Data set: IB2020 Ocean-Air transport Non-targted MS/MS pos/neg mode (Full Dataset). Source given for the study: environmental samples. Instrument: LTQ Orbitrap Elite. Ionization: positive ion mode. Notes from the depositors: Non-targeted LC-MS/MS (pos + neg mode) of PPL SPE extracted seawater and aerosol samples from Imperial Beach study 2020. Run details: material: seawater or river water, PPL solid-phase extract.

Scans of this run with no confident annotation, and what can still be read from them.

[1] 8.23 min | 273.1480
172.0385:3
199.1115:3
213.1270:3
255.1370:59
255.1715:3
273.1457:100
C17H21O3+; most likely C17H20O3 as [M+H]+. No structure assigned. Estimated probability 0.83.
Assigned peaks: 273.1457: C17H21O3+ precursor; 255.1370: C17H19O2+ (loss of H2O); 213.1270: C15H17O+ (loss of C2H4O2); 199.1115: C14H15O+ (loss of C3H6O2)

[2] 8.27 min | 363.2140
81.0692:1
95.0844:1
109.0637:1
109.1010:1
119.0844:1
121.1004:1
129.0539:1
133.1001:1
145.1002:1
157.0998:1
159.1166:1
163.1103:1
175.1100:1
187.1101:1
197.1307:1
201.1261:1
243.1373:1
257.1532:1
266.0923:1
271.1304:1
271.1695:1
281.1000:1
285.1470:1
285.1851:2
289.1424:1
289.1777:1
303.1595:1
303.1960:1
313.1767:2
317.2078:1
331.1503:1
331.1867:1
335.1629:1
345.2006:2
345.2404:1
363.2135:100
Tentative composition C19H32NaO5+. Estimated probability 0.59.
Assigned peaks: 363.2135: C19H32NaO5+ precursor; 331.1867: C18H28NaO4+ (loss of CH4O); 317.2078: C18H30NaO3+ (loss of CH2O2); 289.1777: C18H25O3+ (loss of CH7NaO2); 257.1532: C17H21O2+ (loss of C2H11NaO3); 243.1373: C16H19O2+ (loss of C3H13NaO3); 197.1307: C15H17+ (loss of C4H15NaO5); 187.1101: C13H15O+ (loss of C6H17NaO4); 175.1100: C12H15O+ (loss of C7H17NaO4); 163.1103: C11H15O+; 159.1166: C12H15+; 157.0998: C12H13+; 145.1002: C11H13+; 133.1001: C10H13+; 129.0539: C6H9O3+; 121.1004: C9H13+; 119.0844: C9H11+; 109.1010: C8H13+; 109.0637: C7H9O+; 95.0844: C7H11+; 81.0692: C6H9+

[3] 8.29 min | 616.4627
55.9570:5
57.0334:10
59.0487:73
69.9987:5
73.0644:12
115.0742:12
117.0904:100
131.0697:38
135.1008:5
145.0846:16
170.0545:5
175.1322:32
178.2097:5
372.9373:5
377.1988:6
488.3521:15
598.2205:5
Likely PPG (10), CC(O)COC(C)COC(C)COC(C)COC(C)COC(C)COC(C)COC(C)COC(C)COC(C)CO (C30H62O11, [M+NH4]+). Estimated probability 0.77.
Chance of each structure for C30H62O11 [M+NH4]+: PPG (10), CC(O)COC(C)COC(C)COC(C)COC(C)COC(C)COC(C)COC(C)COC(C)COC(C)CO: 0.77; CC(O)COC(C)COC(C)COC(C)COC(C)COCC(C)OCC(C)OCC(C)OCC(C)OCC(C)O: 0.06; none of these: 0.17
Assigned peaks: 175.1322: C9H19O3+; 145.0846: C7H13O3+; 135.1008: C6H15O3+; 131.0697: C6H11O3+; 117.0904: C6H13O2+; 115.0742: C6H11O2+; 73.0644: C4H9O+; 59.0487: C3H7O+; 57.0334: C3H5O+

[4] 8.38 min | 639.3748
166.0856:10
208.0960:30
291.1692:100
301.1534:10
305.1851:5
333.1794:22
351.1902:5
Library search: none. Formula candidates: C35H51N4O7+, score 0.31. Low-mass fragments fit 166.0856 C9H12NO2+.

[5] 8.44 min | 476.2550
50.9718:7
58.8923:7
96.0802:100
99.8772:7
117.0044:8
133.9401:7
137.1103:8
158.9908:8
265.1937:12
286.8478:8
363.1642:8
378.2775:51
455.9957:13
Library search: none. Formula candidates: C26H39NO5P+, score 0.15. Neutral losses: H3PO4 to 378.2775. Low-mass fragments fit 96.0802 C6H10N+.

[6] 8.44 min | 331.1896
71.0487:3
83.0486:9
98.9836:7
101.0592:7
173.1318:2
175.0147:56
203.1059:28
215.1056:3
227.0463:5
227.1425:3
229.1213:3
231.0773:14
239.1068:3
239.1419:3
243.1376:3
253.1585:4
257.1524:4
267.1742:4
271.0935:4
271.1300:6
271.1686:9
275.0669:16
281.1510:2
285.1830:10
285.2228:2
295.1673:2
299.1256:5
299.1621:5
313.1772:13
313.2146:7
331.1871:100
The ion is C20H27O4+.

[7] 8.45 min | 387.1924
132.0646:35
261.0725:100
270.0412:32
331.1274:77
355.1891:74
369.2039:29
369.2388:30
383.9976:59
Tentative composition C21H27N2O5+. A better scan would help confirm this.

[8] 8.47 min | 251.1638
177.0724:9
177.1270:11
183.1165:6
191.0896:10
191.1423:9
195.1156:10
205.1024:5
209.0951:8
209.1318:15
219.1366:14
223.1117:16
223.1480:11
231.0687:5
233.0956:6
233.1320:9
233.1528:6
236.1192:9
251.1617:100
The ion is C15H23O3+. A better scan would help confirm this.

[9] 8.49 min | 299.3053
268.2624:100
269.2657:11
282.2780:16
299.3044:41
[M+H]+ of C18H38N2O; a weak lead is N-[3-(methylamino)propyl]tetradecanamide, CCCCCCCCCCCCCC(=O)NCCCNC or something close to it. Estimated probability 0.51.
Chance of each structure for C18H38N2O [M+H]+: N-[3-(methylamino)propyl]tetradecanamide, CCCCCCCCCCCCCC(=O)NCCCNC: 0.51; none of these: 0.49
Assigned peaks: 299.3044: C18H39N2O+ precursor; 282.2780: C18H36NO+ (loss of NH3); 268.2624: C17H34NO+ (loss of CH5N)

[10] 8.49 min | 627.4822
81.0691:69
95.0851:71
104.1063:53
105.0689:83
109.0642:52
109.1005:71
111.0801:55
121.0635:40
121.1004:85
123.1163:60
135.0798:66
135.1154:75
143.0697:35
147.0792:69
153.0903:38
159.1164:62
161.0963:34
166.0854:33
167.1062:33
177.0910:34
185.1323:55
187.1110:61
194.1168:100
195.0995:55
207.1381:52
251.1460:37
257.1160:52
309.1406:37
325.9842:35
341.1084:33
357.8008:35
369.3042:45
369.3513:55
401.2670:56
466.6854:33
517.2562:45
C36H67O8+; most likely C36H66O8 as [M+H]+. No structure assigned. A better scan would help confirm this. Estimated probability 0.78.
Assigned peaks: 257.1160: C16H17O3+; 187.1110: C13H15O+; 185.1323: C14H17+; 177.0910: C11H13O2+; 167.1062: C10H15O2+; 161.0963: C11H13O+; 159.1164: C12H15+; 153.0903: C9H13O2+; 147.0792: C10H11O+; 143.0697: C7H11O3+; 135.1154: C10H15+; 135.0798: C9H11O+; 123.1163: C9H15+; 121.1004: C9H13+; 121.0635: C8H9O+; 111.0801: C7H11O+; 109.1005: C8H13+; 109.0642: C7H9O+; 105.0689: C8H9+; 95.0851: C7H11+; 81.0691: C6H9+

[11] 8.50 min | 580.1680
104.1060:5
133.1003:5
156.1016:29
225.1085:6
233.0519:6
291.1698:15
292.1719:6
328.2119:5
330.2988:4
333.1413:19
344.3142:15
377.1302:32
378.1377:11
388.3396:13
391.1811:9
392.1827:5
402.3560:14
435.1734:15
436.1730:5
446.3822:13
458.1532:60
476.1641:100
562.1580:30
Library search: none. No formula scored well. Low-mass fragments fit 156.1016 C8H14NO2+, 133.1003 C10H13+.

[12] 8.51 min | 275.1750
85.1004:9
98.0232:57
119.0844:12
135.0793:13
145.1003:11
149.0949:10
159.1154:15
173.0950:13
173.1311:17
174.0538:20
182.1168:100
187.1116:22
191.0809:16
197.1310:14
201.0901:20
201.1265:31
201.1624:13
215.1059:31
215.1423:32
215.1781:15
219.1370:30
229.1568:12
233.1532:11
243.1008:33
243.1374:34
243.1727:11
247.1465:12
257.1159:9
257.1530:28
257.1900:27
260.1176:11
Tentative composition C16H23N2O2+. Estimated probability 0.54.
Assigned peaks: 233.1532: C15H21O2+ (loss of CH2N2); 219.1370: C14H19O2+ (loss of C2H4N2); 215.1423: C15H19O+ (loss of CH4N2O); 215.1059: C14H15O2+ (loss of C2H8N2); 201.1624: C15H21+ (loss of CH2N2O2); 201.1265: C14H17O+ (loss of C2H6N2O); 201.0901: C13H13O2+ (loss of C3H10N2); 197.1310: C15H17+ (loss of CH6N2O2); 191.0809: C10H11N2O2+ (loss of C6H12); 187.1116: C13H15O+ (loss of C3H8N2O); 182.1168: C10H16NO2+ (loss of C6H7N); 174.0538: C10H8NO2+ (loss of C6H15N); 173.1311: C13H17+ (loss of C3H6N2O2); 173.0950: C12H13O+ (loss of C4H10N2O); 159.1154: C12H15+ (loss of C4H8N2O2); 149.0949: C10H13O+ (loss of C6H10N2O); 145.1003: C11H13+ (loss of C5H10N2O2); 135.0793: C9H11O+ (loss of C7H12N2O); 119.0844: C9H11+ (loss of C7H12N2O2); 98.0232: C4H4NO2+ (loss of C12H19N); 85.1004: C6H13+ (loss of C10H10N2O2)

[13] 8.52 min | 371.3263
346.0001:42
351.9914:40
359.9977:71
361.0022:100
The ion is C21H43N2O3+. A better scan would help confirm this.

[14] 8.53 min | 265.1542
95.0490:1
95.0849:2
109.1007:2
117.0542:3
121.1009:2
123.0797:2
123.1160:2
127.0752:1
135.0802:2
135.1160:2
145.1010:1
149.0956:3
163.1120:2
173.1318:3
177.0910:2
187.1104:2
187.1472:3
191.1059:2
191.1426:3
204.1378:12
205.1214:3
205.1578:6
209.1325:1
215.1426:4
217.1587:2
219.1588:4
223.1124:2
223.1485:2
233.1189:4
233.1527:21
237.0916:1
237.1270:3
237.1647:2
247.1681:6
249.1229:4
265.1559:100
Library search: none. No formula scored well. Low-mass fragments fit 173.1318 C13H17+, 149.0956 C10H13O+, 145.1010 C11H13+, 135.1160 C10H15+, 135.0802 C9H11O+, 127.0752 C7H11O2+, 123.1160 C9H15+, 123.0797 C8H11O+, 121.1009 C9H13+, 117.0542 C5H9O3+, 109.1007 C8H13+, 95.0849 C7H11+, 95.0490 C6H7O+.

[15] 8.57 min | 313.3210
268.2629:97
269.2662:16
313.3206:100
[M+H]+ of C19H40N2O; probably N-[3-(dimethylamino)propyl]tetradecanamide, CCCCCCCCCCCCCC(=O)NCCCN(C)C or a near isomer. Estimated probability 0.81.
Chance of each structure for C19H40N2O [M+H]+: N-[3-(dimethylamino)propyl]tetradecanamide, CCCCCCCCCCCCCC(=O)NCCCN(C)C: 0.81; none of these: 0.19
Assigned peaks: 313.3206: C19H41N2O+ precursor; 268.2629: C17H34NO+ (loss of C2H7N)

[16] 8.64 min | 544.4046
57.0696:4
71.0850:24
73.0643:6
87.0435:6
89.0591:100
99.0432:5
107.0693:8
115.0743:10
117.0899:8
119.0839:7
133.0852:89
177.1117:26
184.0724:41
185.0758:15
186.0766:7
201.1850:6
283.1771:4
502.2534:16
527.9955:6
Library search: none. No formula scored well. Low-mass fragments fit 133.0852 C6H13O3+, 107.0693 C4H11O3+, 99.0432 C5H7O2+, 89.0591 C4H9O2+, 87.0435 C4H7O2+, 73.0643 C4H9O+, 71.0850 C5H11+. Commonly read as 133.0852 (polyethylene glycol unit), 89.0591 (polyethylene glycol unit), though other structures fit.
